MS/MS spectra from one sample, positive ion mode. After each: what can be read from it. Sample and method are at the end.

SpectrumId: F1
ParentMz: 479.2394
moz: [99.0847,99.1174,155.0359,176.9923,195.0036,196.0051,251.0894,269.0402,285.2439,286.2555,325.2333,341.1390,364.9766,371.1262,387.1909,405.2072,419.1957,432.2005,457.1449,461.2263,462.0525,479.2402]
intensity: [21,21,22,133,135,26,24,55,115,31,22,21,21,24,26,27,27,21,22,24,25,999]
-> Best ion formula, uncertain: C20H41NaO9P+. A better scan would help confirm this. Eluted at 267 s.

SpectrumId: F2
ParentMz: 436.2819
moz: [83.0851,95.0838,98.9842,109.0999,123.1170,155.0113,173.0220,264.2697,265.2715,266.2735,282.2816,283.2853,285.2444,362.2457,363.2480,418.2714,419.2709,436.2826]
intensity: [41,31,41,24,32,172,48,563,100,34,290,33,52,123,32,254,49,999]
label: ["C6H11+",null,"H4O4P+","C8H13+","C9H15+","C3H8O5P+",null,"C18H34N+",null,null,null,null,null,"C18H37NO4P+ (loss of C3H6O2)",null,"C21H41NO5P+ (loss of H2O)",null,"precursor"]
-> A weak lead: LPE O-16:2, C21H42NO6P, [M+H]+. Estimated probability 0.66. Eluted at 267 s.

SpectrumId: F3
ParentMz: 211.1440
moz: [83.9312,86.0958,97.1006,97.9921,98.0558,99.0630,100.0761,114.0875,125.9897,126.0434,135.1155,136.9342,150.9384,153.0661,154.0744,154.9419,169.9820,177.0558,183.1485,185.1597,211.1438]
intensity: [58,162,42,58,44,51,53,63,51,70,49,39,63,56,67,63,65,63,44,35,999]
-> [M+H]+ of C11H18N2O2; a weak lead is Cyclo(proline-leucine), CC(C)CC1NC(=O)C2CCCN2C1=O or something close to it. Eluted at 278 s.

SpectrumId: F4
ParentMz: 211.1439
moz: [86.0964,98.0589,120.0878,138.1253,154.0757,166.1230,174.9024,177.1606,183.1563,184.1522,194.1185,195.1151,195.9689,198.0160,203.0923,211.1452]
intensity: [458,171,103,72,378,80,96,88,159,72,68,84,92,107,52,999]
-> Ion C11H19N2O2+, likely [M+H]+ of C11H18N2O2; structure open. Eluted at 269 s.

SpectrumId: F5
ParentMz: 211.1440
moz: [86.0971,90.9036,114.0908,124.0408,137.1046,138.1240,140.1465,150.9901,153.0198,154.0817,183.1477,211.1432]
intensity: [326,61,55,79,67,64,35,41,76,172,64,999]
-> Ion C11H19N2O2+, likely [M+H]+ of C11H18N2O2; structure open. Eluted at 276 s.

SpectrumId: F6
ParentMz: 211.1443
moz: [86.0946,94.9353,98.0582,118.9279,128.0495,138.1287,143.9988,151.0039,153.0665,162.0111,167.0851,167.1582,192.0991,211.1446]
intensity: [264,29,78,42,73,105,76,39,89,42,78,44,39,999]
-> Best ion formula, uncertain: C11H19N2O2+. Eluted at 278 s.

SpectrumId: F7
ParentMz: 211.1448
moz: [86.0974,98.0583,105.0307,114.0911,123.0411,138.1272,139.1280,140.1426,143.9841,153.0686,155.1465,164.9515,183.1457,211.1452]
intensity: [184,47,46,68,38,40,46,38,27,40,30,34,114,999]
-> [M+H]+ of C11H18N2O2; a weak lead is Cyclo(proline-leucine), CC(C)CC1NC(=O)C2CCCN2C1=O or something close to it. Eluted at 260 s.

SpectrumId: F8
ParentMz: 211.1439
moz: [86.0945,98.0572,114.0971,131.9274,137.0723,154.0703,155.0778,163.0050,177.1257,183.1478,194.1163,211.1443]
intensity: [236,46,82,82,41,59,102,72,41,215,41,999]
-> Ion C11H19N2O2+, likely [M+H]+ of C11H18N2O2; structure open. Eluted at 268 s.

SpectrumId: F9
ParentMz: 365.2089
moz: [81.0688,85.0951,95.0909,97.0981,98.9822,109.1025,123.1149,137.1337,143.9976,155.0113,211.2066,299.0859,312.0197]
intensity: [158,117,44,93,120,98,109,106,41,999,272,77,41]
label: ["C6H9+",null,null,null,null,null,null,"C10H17+",null,"C3H8O5P+","C14H27O+",null,null]
-> Best ion formula, uncertain: C17H34O6P+. Class: Glycerophospholipids. Estimated probability 0.59. Eluted at 278 s.

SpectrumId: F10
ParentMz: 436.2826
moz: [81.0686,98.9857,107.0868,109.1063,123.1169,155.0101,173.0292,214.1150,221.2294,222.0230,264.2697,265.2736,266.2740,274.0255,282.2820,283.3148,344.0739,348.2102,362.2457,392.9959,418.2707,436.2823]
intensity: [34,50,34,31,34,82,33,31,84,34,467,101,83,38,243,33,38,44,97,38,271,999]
label: ["C6H9+",null,null,null,"C9H15+","C3H8O5P+",null,null,null,null,"C18H34N+",null,null,null,null,null,null,null,"C18H37NO4P+ (loss of C3H6O2)",null,"C21H41NO5P+ (loss of H2O)","precursor"]
-> A weak lead: LPE O-16:2, C21H42NO6P, [M+H]+. Estimated probability 0.69. Eluted at 269 s.

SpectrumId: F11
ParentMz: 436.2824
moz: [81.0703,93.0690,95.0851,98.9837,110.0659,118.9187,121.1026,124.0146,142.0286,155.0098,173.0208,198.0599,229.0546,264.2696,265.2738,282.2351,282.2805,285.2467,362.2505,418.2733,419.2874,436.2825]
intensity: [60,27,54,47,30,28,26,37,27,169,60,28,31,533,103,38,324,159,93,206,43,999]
label: ["C6H9+","C7H9+","C7H11+","H4O4P+",null,null,null,"C2H7NO3P+",null,"C3H8O5P+","C3H10O6P+",null,null,"C18H34N+",null,null,"C18H36NO+","C20H31N+•",null,"C21H41NO5P+ (loss of H2O)",null,"precursor"]
-> A weak lead: LPE O-16:2, C21H42NO6P, [M+H]+. Estimated probability 0.64. Eluted at 266 s.

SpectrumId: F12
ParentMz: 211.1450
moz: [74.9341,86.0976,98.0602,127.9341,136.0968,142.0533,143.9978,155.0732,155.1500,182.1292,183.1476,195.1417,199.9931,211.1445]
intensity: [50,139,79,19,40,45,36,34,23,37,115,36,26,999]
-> Best ion formula, uncertain: C11H19N2O2+. Eluted at 262 s.

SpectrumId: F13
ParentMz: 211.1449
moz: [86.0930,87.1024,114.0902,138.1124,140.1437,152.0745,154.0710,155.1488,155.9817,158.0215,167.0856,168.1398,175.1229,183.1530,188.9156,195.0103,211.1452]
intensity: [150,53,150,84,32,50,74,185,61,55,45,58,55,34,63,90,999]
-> Best ion formula, uncertain: C11H19N2O2+. Eluted at 271 s.

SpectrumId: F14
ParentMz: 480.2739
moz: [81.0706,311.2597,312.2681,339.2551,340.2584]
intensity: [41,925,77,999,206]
label: ["C6H9+","C19H35O3+",null,"C20H35O4+",null]
-> Best ion formula, uncertain: C22H43NO8P+. Class: Glycerophospholipids. A better scan would help confirm this. Estimated probability 0.83. Eluted at 271 s.

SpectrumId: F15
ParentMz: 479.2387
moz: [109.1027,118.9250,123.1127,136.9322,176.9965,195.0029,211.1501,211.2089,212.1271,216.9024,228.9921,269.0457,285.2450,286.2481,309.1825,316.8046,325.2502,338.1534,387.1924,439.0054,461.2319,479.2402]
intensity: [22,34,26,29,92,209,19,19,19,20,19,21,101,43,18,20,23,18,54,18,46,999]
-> Composition C20H41NaO9P+; not identified further. Another ion of the same compound would help confirm this. Eluted at 266 s.

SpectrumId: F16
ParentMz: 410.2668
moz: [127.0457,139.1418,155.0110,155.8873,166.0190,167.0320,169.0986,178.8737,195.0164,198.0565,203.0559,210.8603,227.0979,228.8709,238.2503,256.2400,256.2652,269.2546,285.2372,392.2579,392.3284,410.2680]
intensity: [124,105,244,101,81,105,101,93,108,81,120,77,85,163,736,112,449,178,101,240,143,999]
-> Composition C19H41NO6P+; not identified further. A better scan would help confirm this. Eluted at 258 s.

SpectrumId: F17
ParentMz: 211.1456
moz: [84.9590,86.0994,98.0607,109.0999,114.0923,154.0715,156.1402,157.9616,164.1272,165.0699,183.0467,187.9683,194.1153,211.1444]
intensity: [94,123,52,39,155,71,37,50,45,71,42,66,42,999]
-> Composition C11H19N2O2+; not identified further. A better scan would help confirm this. Eluted at 269 s.

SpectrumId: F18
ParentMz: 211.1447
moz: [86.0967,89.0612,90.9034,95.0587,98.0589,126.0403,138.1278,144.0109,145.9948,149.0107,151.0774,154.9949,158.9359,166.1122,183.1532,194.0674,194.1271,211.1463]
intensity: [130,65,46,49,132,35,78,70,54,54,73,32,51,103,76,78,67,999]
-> Small ions: 138.1278 C9H16N+, 86.0967 C5H12N+. Possible markers: 86.0967 (leucine or isoleucine immonium). No formula scored well. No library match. Eluted at 261 s.

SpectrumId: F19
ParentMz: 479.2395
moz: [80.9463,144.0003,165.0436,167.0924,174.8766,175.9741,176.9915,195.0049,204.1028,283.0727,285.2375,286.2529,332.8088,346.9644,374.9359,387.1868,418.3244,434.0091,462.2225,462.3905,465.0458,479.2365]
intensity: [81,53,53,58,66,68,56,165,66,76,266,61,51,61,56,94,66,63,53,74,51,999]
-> Best ion formula, uncertain: C20H41NaO9P+. A better scan would help confirm this. Eluted at 268 s.

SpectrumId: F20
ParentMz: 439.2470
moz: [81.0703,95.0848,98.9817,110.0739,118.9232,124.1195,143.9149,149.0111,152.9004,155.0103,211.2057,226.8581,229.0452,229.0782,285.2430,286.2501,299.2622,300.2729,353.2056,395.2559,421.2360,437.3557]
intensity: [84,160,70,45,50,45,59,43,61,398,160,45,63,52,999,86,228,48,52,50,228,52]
label: ["C6H9+","C7H11+",null,null,null,null,null,null,null,"C3H8O5P+","C14H27O+",null,null,null,"C17H33O3+",null,null,null,null,"C19H40O6P+ (loss of CO2)","C20H38O7P+ (loss of H2O)",null]
-> Best ion formula, uncertain: C20H40O8P+. Class: Glycerophospholipids. Estimated probability 0.75. Eluted at 265 s.

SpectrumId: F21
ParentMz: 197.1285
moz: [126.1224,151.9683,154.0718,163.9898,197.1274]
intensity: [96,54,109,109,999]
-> Ion C10H17N2O2+, likely [M+H]+ of C10H16N2O2; structure open. Eluted at 259 s.

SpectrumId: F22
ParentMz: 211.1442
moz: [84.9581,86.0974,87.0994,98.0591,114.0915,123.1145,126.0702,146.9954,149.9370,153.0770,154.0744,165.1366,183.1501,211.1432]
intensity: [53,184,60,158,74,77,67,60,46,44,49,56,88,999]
label: [null,"C5H12N+",null,"C5H8NO+","C6H12NO+ (loss of C5H7NO)",null,null,null,null,null,"C7H10N2O2+•",null,"C10H19N2O+ (loss of CO)","precursor"]
-> [M+H]+ of C11H18N2O2; a weak lead is Cyclo(proline-leucine), CC(C)CC1NC(=O)C2CCCN2C1=O or something close to it. Class: Carboxylic acids and derivatives. Estimated probability 0.60. Eluted at 264 s.
Chance of each structure for C11H18N2O2 [M+H]+: Cyclo(proline-leucine), CC(C)CC1NC(=O)C2CCCN2C1=O 0.39; CCCCC1NC(=O)C2CCCN2C1=O 0.09; none of these 0.52

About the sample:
Species named by the depositors: Homo sapiens
MS platform: maXis
Sample: setting: anaerobic; extract: SPE, 100% methanol elution; method: C18 reverse phase, positive ESI, maXis Impact HD; material: culture supernatant; medium: reinforced clostridial medium; strain: Fusobacterium periodonticum 1 A 54/D10
Title: HMP cultures full set
Tags: bacteria, cultures, gut
